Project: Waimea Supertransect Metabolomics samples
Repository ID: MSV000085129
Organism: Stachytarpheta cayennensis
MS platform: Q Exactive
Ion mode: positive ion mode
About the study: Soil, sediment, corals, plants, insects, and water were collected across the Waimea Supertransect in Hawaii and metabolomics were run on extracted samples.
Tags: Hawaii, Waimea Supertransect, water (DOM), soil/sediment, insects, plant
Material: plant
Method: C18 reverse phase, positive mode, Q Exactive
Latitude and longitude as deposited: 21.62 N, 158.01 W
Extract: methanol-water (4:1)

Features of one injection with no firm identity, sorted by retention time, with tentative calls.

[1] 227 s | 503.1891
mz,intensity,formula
159.117,2,
187.148,3,
199.036,25,C10H8NaO3+
201.164,3,
202.167,2,
203.068,3,
203.143,2,
213.052,4,C11H10NaO3+
231.062,100,C11H12NaO4+
263.088,13,C12H16NaO5+
Annotation: Tentative composition C24H32NaO10+.

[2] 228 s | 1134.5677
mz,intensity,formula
83.050,13,C5H7O+
85.029,100,C4H5O2+
97.029,12,C5H5O2+
107.086,9,C8H11+
111.045,9,C6H7O2+
127.039,10,C6H7O3+
129.055,47,C6H9O3+
147.065,11,C6H11O4+
389.319,9,
435.326,35,C30H43O2+
Annotation: Ion C54H88NO24+, likely [M+NH4]+ of C54H84O24; structure open.

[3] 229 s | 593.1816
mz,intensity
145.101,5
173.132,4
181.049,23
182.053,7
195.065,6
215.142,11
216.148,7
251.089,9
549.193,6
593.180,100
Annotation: Precursor loses CO2 to 549.193. By mass alone: 173.132 C13H17+. No formula scored well. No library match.

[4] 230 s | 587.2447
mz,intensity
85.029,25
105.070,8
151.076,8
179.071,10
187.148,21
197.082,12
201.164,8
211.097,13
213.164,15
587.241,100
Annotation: By mass alone: 151.076 C9H11O2+, 105.070 C8H9+, 85.029 C4H5O2+. No formula scored well. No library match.

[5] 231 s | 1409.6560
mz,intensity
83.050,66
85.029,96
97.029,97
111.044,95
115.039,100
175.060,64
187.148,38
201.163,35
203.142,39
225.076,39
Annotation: By mass alone: 115.039 C5H7O3+, 111.044 C6H7O2+, 97.029 C5H5O2+, 85.029 C4H5O2+, 83.050 C5H7O+. No formula scored well. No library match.

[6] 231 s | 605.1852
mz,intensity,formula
137.060,100,C8H9O2+
163.075,20,C10H11O2+
191.070,39,C11H11O3+
217.086,24,C13H13O3+
289.085,20,
291.101,22,C19H15O3+
307.096,24,C19H15O4+
321.112,47,C20H17O4+
323.127,20,C20H19O4+
327.122,16,
Annotation: Ion C29H33O14+, likely [M+H]+ of C29H32O14; structure open.

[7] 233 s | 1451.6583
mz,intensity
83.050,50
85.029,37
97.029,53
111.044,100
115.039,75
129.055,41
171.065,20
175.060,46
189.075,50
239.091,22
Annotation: By mass alone: 129.055 C6H9O3+, 115.039 C5H7O3+, 111.044 C6H7O2+, 97.029 C5H5O2+, 85.029 C4H5O2+, 83.050 C5H7O+. No formula scored well. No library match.

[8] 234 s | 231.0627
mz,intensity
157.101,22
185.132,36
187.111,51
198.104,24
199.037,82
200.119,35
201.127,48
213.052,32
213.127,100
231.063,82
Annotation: Ion C11H12NaO4+, likely [M+Na]+ of C11H12O4; structure open.
